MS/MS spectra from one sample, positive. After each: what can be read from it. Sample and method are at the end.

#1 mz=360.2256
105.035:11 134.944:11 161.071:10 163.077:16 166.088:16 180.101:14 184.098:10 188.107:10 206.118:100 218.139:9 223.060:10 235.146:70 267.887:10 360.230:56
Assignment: Best ion formula, uncertain: C20H30N3O3+. A better scan would help confirm this. It comes off at 3.0 min.
Annotated peaks: 161.071 C9H9N2O+ | 180.101 C10H14NO2+ | 184.098 C9H14NO3+ | 188.107 C12H14NO+ | 206.118 C12H16NO2+ | 235.146 C18H19+ | 360.230 C20H30N3O3+ (precursor)

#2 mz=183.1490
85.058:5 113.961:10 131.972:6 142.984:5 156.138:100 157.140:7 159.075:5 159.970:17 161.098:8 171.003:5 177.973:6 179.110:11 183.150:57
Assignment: Ion C10H19N2O+, likely [M+H]+ of C10H18N2O; structure open. A better scan would help confirm this. It comes off at 3.1 min.
Annotated peaks: 156.138 C9H18NO+ (HCN lost) | 183.150 C10H19N2O+ (precursor)

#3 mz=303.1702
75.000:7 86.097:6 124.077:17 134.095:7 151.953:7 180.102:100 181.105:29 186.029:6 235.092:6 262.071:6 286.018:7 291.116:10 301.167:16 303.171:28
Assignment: Best ion formula, uncertain: C17H23N2O3+. It comes off at 3.2 min.
Annotated peaks: 86.097 C5H12N+ | 124.077 C7H10NO+ | 180.102 C10H14NO2+ | 303.171 C17H23N2O3+ (precursor)

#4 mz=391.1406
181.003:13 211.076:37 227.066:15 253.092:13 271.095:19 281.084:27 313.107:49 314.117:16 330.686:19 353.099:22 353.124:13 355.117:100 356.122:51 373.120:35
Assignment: Best ion formula, uncertain: C20H23O8+. A better scan would help confirm this. It comes off at 3.3 min.

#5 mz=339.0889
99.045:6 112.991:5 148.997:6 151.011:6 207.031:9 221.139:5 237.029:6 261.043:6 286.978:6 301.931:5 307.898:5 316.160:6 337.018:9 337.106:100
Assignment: Reads as siloxane background ion. A better scan would help confirm this. It comes off at 3.3 min.

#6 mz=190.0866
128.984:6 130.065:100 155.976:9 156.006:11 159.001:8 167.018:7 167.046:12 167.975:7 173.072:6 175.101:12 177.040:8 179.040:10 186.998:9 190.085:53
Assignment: Ion C11H12NO2+, likely [M+H]+ of C11H11NO2; structure open. It comes off at 3.4 min.
Annotated peaks: 130.065 C9H8N+ (C2H4O2 lost) | 190.085 C11H12NO2+ (precursor)
Chance of each structure for C11H11NO2 [M+H]+: Indole-3-propionic acid, O=C(O)CCc1c[nH]c2ccccc12 10% | not listed 90%

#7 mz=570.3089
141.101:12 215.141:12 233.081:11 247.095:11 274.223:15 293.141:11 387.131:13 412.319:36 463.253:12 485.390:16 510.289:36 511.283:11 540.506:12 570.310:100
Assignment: Composition C29H48NO8S+; not identified further. A better scan would help confirm this. It comes off at 3.6 min.

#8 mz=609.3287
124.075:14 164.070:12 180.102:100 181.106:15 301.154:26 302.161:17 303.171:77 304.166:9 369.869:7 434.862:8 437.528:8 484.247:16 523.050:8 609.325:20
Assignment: Best ion formula, uncertain: C33H45N4O7+. Likely class: Tetrapyrroles and derivatives. It comes off at 3.8 min.
Annotated peaks: 164.070 C9H10NO2+ | 180.102 C10H14NO2+ | 301.154 C17H21N2O3+ | 302.161 C14H24NO6+ | 303.171 C17H23N2O3+ | 304.166 C16H22N3O3+ | 609.325 C33H45N4O7+ (precursor)

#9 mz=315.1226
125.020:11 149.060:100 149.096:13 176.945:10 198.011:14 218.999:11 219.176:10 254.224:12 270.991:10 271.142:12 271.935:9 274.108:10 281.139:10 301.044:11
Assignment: Ion C18H19O5+, likely [M+H]+ of C18H18O5; structure open. It comes off at 3.9 min.
Annotated peaks: 149.060 C9H9O2+ | 149.096 C10H13O+

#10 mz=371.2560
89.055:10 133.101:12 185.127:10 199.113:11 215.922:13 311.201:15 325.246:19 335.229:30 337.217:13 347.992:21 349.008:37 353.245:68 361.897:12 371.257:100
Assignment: Composition C24H35O3+; not identified further. A better scan would help confirm this. It comes off at 3.9 min.

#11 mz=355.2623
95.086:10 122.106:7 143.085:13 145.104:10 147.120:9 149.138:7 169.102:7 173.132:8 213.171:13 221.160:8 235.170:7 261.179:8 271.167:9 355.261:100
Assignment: Best ion formula, uncertain: C24H35O2+. May be an in-source fragment. It comes off at 3.9 min.

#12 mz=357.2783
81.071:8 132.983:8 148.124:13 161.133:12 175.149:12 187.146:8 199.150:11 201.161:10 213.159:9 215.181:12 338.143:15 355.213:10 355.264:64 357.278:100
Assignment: Best ion formula, uncertain: C24H37O2+. It comes off at 4.0 min.

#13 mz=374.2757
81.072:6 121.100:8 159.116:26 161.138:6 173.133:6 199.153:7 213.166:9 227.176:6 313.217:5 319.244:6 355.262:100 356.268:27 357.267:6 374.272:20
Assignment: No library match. Formula: undetermined. Low-mass fragments fit 173.133 C13H17+. It comes off at 4.0 min.

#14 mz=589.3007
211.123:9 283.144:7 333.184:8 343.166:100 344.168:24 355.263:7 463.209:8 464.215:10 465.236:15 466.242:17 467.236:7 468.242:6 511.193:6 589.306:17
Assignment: [M+H]+ of C33H40N4O6; best candidate, uncertain: C=CC1=C(C)C(CC2=NC(=Cc3[nH]c(CC4NC(=O)C(C)=C4CC)c(C)c3CCC(=O)O)C(CCC(=O)O)=C2C)NC1=O. Likely class: Tetrapyrroles and derivatives. It comes off at 4.1 min.
Annotated peaks: 211.123 C14H15N2+ | 283.144 C17H19N2O2+ | 333.184 C23H25O2+ | 343.166 C19H23N2O4+ | 355.263 C24H35O2+ | 463.209 C28H31O6+ | 464.215 C26H30N3O5+ | 465.236 C27H33N2O5+ | 467.236 C30H31N2O3+ | 589.306 C33H41N4O6+ (precursor)
Chance of each structure for C33H40N4O6 [M+H]+: C=CC1=C(C)C(CC2=NC(=Cc3[nH]c(CC4NC(=O)C(C)=C4CC)c(C)c3CCC(=O)O)C(CCC(=O)O)=C2C)NC1=O 50% | not listed 50%

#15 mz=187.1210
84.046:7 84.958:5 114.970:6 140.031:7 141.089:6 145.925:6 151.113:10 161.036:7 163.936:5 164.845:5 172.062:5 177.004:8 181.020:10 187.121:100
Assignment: Composition C10H16N2Na+; not identified further. This ion alone may not settle the call. It comes off at 4.1 min.

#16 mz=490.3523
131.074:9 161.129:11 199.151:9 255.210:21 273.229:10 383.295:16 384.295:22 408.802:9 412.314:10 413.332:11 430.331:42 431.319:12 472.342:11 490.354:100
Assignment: Best ion formula, uncertain: C29H48NO5+. It comes off at 4.1 min.

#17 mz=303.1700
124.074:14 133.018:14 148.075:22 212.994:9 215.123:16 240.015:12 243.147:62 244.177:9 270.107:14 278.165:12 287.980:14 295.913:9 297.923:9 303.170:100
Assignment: Best ion formula, uncertain: C17H23N2O3+. It comes off at 4.2 min.

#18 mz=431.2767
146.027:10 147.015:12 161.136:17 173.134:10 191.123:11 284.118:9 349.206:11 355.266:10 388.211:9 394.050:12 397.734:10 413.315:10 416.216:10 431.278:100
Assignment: Best ion formula, uncertain: C26H39O5+. A better scan would help confirm this. It comes off at 4.2 min.

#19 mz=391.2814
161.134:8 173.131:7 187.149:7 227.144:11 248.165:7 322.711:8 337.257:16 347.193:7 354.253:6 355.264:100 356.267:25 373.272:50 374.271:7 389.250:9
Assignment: Composition C24H39O4+; not identified further. A better scan would help confirm this. It comes off at 4.2 min.
Annotated peaks: 173.131 C13H17+ | 187.149 C14H19+ | 355.264 C24H35O2+ (2 H2O lost) | 373.272 C24H37O3+ (H2O lost)

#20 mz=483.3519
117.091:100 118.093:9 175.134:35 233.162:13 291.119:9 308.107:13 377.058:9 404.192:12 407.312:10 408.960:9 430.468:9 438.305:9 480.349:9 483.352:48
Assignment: [M+H]+ of C24H50O9; best candidate, uncertain: PPG (8), CC(O)COC(C)COC(C)COC(C)COC(C)COC(C)COC(C)COC(C)CO. Likely class: Organooxygen compounds. It comes off at 4.3 min.
Annotated peaks: 117.091 C6H13O2+ | 175.134 C9H19O3+ | 483.352 C24H51O9+ (precursor)
Chance of each structure for C24H50O9 [M+H]+: PPG (8), CC(O)COC(C)COC(C)COC(C)COC(C)COC(C)COC(C)COC(C)CO 51% | CC(O)COC(C)COC(C)COC(C)COCC(C)OCC(C)OCC(C)OCC(C)O 4% | not listed 45%

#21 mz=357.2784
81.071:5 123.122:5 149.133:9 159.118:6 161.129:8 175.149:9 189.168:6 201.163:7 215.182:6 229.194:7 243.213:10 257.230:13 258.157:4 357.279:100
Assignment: Composition C24H37O2+; not identified further. May be an in-source fragment. It comes off at 4.4 min.

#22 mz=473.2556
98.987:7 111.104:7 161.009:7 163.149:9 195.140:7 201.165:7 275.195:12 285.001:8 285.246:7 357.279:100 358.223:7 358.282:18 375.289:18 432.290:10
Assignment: Ion C24H41O7S+, likely [M+H]+ of C24H40O7S; structure open. It comes off at 4.4 min.

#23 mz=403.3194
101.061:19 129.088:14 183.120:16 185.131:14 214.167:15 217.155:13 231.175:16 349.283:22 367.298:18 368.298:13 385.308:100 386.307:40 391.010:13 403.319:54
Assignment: Best ion formula, uncertain: C26H43O3+. It comes off at 4.5 min.

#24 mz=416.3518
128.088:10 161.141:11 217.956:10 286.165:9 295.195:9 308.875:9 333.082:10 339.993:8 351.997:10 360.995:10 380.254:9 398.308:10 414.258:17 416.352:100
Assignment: Best ion formula, uncertain: C27H46NO2+. It comes off at 4.5 min.

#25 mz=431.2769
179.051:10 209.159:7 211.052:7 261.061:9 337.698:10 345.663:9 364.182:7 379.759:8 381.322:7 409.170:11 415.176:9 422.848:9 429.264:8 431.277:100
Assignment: Best ion formula, uncertain: C24H40NaO5+. A better scan would help confirm this. It comes off at 4.5 min.

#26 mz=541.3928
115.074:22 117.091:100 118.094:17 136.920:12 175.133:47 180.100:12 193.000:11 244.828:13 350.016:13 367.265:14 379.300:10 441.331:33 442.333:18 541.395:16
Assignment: [M+H]+ of C27H56O10, probably PPG (9), CC(O)COC(C)COC(C)COC(C)COC(C)COC(C)COC(C)COC(C)COC(C)CO. Likely class: Organooxygen compounds. It comes off at 4.6 min.
Annotated peaks: 115.074 C6H11O2+ | 117.091 C6H13O2+ | 175.133 C9H19O3+ | 541.395 C27H57O10+ (precursor)
Chance of each structure for C27H56O10 [M+H]+: PPG (9), CC(O)COC(C)COC(C)COC(C)COC(C)COC(C)COC(C)COC(C)COC(C)CO 85% | not listed 15%

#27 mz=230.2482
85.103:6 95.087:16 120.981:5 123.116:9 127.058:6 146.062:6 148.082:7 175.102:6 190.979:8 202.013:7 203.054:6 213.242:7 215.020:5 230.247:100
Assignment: Best ion formula, uncertain: C14H32NO+. It comes off at 4.7 min.

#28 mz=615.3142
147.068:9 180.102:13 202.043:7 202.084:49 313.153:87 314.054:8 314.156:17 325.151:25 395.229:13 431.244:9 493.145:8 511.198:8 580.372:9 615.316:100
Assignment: Best ion formula, uncertain: C33H44N4NaO6+. Likely class: Tetrapyrroles and derivatives. It comes off at 4.7 min.
Annotated peaks: 180.102 C10H14NO2+ | 202.043 C4H9N3NaO5+ | 202.084 C10H13NNaO2+ | 314.054 C16H9N3NaO3+ | 615.316 C33H44N4NaO6+ (precursor)
Chance of each structure for C33H44N4O6 [M+Na]+: Urobilinogen, CCC1=C(C)C(Cc2[nH]c(Cc3[nH]c(CC4NC(=O)C(C)=C4CC)c(C)c3CCC(=O)O)c(CCC(=O)O)c2C)NC1=O 46% | not listed 54%

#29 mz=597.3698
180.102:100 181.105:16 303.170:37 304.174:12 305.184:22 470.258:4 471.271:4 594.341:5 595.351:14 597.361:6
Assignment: [M+H]+ of C33H48N4O6; best candidate, uncertain: Stercobilinogen, CCC1C(=O)NC(Cc2[nH]c(Cc3[nH]c(CC4NC(=O)C(C)C4CC)c(C)c3CCC(=O)O)c(CCC(=O)O)c2C)C1C. Likely class: Tetrapyrroles and derivatives. It comes off at 4.7 min.
Annotated peaks: 180.102 C10H14NO2+ | 303.170 C17H23N2O3+ | 471.271 C28H39O6+ | 597.361 C33H49N4O6+ (precursor)
Chance of each structure for C33H48N4O6 [M+H]+: Stercobilinogen, CCC1C(=O)NC(Cc2[nH]c(Cc3[nH]c(CC4NC(=O)C(C)C4CC)c(C)c3CCC(=O)O)c(CCC(=O)O)c2C)C1C 55% | not listed 45%

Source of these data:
Organism: Homo sapiens
Instrument: impact
Study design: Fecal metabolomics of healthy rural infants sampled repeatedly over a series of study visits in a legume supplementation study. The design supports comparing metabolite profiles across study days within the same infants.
Clinical group: healthy
Time: day 12
Extract: ethanol-water (9:1)
Material: feces
Method: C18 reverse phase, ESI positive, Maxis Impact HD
Study: Malawi Legume Study
